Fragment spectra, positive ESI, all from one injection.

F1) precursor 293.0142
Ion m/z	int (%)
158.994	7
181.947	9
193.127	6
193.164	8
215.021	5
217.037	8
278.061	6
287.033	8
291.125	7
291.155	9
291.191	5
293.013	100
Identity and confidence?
The ion is C9H10N4NaO2S2+. This ion alone may not settle the call. tR 2.4 min.

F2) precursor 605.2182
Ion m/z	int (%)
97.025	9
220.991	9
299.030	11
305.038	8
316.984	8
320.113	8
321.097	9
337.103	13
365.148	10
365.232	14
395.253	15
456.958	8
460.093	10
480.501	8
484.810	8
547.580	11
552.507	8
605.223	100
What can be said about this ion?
Tentatively Lyoniresinol 9'-glucoside, COc1cc(C2c3c(cc(OC)c(O)c3OC)CC(CO)C2COC2OC(CO)C(O)C(O)C2O)cc(OC)c1O or a related isomer (C28H38O13, [M+Na]+). This scan alone may not settle the call. Estimated probability 0.67. tR 2.5 min.
Assigned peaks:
  605.223: C28H38NaO13+ precursor
  365.232: C21H33O5+
  337.103: C18H18NaO5+
  321.097: C16H17O7+
  97.025: C3H6NaO2+
Ranked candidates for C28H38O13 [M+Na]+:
  Lyoniresinol 9'-glucoside, COc1cc(C2c3c(cc(OC)c(O)c3OC)CC(CO)C2COC2OC(CO)C(O)C(O)C2O)cc(OC)c1O 0.40
  Lyoniresinol 9-glucoside, COc1cc(C2c3c(cc(OC)c(O)c3OC)CC(COC3OC(CO)C(O)C(O)C3O)C2CO)cc(OC)c1O 0.10
  not listed 0.50

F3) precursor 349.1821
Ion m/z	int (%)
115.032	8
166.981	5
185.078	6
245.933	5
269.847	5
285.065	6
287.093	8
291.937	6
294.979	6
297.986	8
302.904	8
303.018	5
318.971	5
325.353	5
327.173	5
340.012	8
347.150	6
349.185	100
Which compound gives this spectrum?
Tentative composition C14H30NaO8+. This ion alone may not settle the call. tR 2.3 min.

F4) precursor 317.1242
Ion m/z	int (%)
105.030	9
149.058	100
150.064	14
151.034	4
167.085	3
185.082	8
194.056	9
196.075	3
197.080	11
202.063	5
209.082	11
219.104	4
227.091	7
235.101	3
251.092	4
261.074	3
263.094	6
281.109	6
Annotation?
Ion C14H21O8+, likely [M+H]+ of C14H20O8; structure open. Estimated probability 0.80. tR 2.3 min.
Assigned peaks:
  227.091: C11H15O5+
  209.082: C11H13O4+
  197.080: C10H13O4+
  185.082: C9H13O4+
  149.058: C9H9O2+

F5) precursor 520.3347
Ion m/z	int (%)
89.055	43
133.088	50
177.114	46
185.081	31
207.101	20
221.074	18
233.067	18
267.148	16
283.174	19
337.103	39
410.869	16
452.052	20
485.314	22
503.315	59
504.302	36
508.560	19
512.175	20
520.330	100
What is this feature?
Tentative composition C22H50NO12+. tR 2.6 min.

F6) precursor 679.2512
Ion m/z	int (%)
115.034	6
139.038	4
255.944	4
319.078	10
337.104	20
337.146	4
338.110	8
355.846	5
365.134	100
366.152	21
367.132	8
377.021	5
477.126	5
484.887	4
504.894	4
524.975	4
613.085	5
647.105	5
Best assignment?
Formula candidates: C38H40NaO10+, score 0.09. tR 2.1 min.

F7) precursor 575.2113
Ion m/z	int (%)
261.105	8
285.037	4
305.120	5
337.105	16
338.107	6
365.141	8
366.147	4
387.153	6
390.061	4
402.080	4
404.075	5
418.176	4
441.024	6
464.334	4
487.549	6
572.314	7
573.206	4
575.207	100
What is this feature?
Tentative composition C27H36NaO12+. This scan alone may not settle the call. tR 2.6 min.

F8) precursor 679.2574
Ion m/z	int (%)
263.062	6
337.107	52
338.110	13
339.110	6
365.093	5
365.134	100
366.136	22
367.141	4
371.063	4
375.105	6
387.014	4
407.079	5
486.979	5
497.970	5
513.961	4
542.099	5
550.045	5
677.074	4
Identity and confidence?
Formula candidates: C33H43O15+, score 0.43. tR 2.5 min.

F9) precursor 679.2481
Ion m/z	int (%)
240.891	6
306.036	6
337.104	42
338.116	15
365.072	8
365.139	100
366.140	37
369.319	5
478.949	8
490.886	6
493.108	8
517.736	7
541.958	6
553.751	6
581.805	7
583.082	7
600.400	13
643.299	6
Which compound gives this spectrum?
Formula candidates: C33H40N2NaO12+, score 0.12. tR 1.1 min.

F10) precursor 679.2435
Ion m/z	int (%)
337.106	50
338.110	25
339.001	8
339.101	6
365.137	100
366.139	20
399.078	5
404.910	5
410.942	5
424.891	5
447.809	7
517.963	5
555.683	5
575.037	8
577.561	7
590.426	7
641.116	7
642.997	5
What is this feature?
Formula candidates: C29H43O18+, score 0.29. tR 2.1 min.

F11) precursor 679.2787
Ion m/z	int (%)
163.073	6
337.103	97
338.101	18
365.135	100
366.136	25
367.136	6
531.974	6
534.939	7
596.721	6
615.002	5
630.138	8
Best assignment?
Formula candidates: C30H47O17+, score 0.23. tR 0.8 min.

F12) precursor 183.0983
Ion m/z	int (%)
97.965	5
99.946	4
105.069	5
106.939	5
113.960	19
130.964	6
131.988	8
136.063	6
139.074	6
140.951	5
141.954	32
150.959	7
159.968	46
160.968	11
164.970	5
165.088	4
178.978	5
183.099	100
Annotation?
Likely inorganic or metal-containing ion. This scan alone may not settle the call. Estimated probability 0.78. tR 1.4 min.

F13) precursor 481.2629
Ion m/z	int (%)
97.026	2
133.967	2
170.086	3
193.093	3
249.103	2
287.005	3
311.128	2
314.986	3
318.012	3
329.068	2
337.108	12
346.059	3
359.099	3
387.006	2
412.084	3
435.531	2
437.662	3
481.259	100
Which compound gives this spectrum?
The ion is C20H42NaO11+. This ion alone may not settle the call. tR 2.5 min.

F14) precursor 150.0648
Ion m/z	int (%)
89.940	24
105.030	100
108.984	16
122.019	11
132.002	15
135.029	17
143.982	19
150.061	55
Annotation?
Tentative composition C7H8N3O+. This scan alone may not settle the call. tR 0.9 min.

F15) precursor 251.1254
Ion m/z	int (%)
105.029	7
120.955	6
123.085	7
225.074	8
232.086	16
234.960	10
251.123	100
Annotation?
Tentative composition C12H20NaO4+. This ion alone may not settle the call. tR 2.3 min.

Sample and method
Source: Homo sapiens
Mass spectrometer: maXis
Study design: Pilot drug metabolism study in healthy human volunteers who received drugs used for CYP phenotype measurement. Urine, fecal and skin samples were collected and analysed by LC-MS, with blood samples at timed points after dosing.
Clinical group: healthy
Material: feces
Data set: DrugMetabolism
